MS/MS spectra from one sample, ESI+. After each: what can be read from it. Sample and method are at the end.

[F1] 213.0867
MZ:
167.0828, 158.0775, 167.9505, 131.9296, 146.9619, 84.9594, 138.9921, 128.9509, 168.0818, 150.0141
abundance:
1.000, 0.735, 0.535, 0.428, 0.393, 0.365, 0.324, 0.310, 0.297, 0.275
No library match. No confident formula. Neutral losses: CH2O2 to 167.0828. It comes off at 6.9 min.

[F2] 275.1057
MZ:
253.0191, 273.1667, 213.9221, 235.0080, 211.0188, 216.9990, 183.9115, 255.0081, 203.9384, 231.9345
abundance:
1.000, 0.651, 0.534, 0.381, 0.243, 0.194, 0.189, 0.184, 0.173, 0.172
Tentative composition C14H20NaO2S+. This ion alone may not settle the call. Some main peaks are unassigned, so the spectrum may be mixed. It comes off at 6.8 min.

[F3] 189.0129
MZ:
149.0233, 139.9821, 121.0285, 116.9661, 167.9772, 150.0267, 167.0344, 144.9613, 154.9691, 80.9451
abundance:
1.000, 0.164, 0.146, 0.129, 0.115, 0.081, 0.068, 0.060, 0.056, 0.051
Likely inorganic or metal-containing ion. (p = 0.80). It comes off at 6.1 min.

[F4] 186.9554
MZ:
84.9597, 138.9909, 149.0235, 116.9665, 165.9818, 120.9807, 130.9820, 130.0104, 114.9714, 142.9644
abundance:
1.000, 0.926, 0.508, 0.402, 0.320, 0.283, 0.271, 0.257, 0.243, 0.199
Likely inorganic or metal-containing ion. (p = 0.80). It comes off at 3.3 min.

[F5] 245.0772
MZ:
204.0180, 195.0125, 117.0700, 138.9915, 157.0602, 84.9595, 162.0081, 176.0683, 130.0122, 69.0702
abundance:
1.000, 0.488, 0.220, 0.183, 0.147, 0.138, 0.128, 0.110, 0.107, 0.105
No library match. No confident formula. Low-mass fragments fit 157.0602 C6H9N2O3+, 117.0700 C9H9+, 69.0702 C5H9+. It comes off at 7.7 min.

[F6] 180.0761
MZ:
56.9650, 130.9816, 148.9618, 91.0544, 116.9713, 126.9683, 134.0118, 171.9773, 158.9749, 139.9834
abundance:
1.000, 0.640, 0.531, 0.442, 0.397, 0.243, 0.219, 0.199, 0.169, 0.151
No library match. No confident formula. It comes off at 7.6 min.

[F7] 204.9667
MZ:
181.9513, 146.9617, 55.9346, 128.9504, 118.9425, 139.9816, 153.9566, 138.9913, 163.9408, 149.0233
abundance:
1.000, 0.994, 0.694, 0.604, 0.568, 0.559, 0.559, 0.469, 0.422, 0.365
Likely inorganic or metal-containing ion. (p = 0.80). It comes off at 4.3 min.

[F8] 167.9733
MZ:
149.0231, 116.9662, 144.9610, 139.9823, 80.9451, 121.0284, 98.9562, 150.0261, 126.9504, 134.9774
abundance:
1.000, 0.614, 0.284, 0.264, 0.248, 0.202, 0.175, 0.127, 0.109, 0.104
Likely inorganic or metal-containing ion. (p = 0.80). It comes off at 3.1 min.

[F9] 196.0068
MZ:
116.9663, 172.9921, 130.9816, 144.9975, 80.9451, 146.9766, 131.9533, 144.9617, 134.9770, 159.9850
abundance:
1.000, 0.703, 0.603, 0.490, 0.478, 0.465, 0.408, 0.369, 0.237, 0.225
Likely inorganic or metal-containing ion. (p = 0.80). It comes off at 0.9 min.

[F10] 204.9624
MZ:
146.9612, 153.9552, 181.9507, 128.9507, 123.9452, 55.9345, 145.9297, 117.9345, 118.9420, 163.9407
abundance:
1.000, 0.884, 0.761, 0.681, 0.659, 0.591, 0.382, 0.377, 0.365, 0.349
Likely inorganic or metal-containing ion. (p = 0.80). It comes off at 2.5 min.

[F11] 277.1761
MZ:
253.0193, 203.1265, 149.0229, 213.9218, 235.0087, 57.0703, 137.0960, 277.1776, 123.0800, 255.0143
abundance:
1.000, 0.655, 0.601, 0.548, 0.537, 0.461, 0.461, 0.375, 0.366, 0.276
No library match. No confident formula. Low-mass fragments fit 57.0703 C4H9+. It comes off at 7.3 min.

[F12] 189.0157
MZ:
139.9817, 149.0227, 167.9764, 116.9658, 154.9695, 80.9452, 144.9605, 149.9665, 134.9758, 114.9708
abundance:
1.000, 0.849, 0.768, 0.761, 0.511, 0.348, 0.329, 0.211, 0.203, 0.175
Likely inorganic or metal-containing ion. (p = 0.80). It comes off at 3.7 min.

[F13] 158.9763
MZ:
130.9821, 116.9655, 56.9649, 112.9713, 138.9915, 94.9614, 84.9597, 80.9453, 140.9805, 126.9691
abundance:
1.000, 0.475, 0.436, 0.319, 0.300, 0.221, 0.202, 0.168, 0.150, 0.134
Likely inorganic or metal-containing ion. (p = 0.80). It comes off at 3.5 min.

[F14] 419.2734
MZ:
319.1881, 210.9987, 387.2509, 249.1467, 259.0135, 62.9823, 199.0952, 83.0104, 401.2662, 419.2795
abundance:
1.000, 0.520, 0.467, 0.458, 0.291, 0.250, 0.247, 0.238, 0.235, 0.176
Likely formula C23H40O5 ([M+Na]+, ion C23H40NaO5+). (p = 0.72). It comes off at 8.5 min.

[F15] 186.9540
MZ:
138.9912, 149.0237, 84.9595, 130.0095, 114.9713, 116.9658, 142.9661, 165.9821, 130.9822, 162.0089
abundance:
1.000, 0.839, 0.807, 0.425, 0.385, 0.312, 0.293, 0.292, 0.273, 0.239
Likely inorganic or metal-containing ion. (p = 0.80). It comes off at 4.1 min.

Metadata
Source: Taonia atomaria
Acquired on: LCMS-qTOF
Preparation in this study: Algal surface extracted for 5 seconds with methanol; analysed by LC-qTOF mass spectrometry.
Extract: methanol, 5 s surface rinse
Material: algal surface extract
Data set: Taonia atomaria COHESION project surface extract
Tags: Seaweed, Surface, Brown algae, Surface metabolites
Repository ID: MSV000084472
